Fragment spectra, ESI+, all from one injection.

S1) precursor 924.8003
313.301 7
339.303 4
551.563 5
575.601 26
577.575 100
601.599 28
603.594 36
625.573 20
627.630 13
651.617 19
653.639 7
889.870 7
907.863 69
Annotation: The ion is C59H106NO6+. A better scan would help confirm this. Observed at 27.8 min.

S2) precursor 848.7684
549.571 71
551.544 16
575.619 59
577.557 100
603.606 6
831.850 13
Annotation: Ion formula probably C53H102NO6+. Observed at 27.8 min.

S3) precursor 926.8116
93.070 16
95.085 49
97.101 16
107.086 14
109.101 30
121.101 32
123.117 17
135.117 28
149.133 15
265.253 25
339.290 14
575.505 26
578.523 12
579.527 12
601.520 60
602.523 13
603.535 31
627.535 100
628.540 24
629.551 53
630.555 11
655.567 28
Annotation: Ion formula probably C59H108NO6+. Observed at 27.9 min.
Fragment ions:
  655.567 = C43H75O4+
  629.551 = C41H73O4+
  627.535 = C41H71O4+
  603.535 = C39H71O4+
  601.520 = C39H69O4+
  575.505 = C37H67O4+
  339.290 = C21H39O3+
  265.253 = C18H33O+
  149.133 = C11H17+
  135.117 = C10H15+
  123.117 = C9H15+
  121.101 = C9H13+
  109.101 = C8H13+
  107.086 = C8H11+
  97.101 = C7H13+
  95.085 = C7H11+
  93.070 = C7H9+

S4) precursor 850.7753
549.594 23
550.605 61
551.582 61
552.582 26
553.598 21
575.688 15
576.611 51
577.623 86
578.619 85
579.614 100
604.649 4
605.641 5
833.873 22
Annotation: Ion formula probably C53H102NO6+. What was isolated is the M+2 isotope of that ion. Observed at 27.9 min.

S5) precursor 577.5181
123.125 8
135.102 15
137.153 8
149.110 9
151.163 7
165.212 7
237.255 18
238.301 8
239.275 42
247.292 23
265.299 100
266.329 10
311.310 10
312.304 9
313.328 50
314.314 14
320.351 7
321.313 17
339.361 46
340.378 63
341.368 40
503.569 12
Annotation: Ion formula probably C37H69O4+. Observed at 27.9 min.

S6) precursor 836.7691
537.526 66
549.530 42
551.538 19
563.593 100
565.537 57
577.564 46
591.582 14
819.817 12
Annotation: Ion formula probably C52H102NO6+. Observed at 28.0 min.

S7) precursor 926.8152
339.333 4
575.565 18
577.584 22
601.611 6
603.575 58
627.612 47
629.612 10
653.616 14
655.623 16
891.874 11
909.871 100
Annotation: Ion formula probably C59H108NO6+. Observed at 28.0 min.

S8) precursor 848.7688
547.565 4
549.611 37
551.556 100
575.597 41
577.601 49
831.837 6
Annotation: The ion is C53H102NO6+. A better scan would help confirm this. Observed at 28.0 min.

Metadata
Species: Homo sapiens
Acquired on: LTQ Orbitrap Velos
Study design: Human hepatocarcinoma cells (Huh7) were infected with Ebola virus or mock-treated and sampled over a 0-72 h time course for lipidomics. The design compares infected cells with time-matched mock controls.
Material: hepatocarcinoma cell line cells
Time: 0 h
Treatment: Ebola virus infection
Extract: chloroform/methanol lipid phase (MPLEx)
Method: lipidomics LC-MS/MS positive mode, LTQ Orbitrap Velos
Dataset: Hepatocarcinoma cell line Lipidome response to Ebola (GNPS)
Tags: omics, lipidomics, Ebola
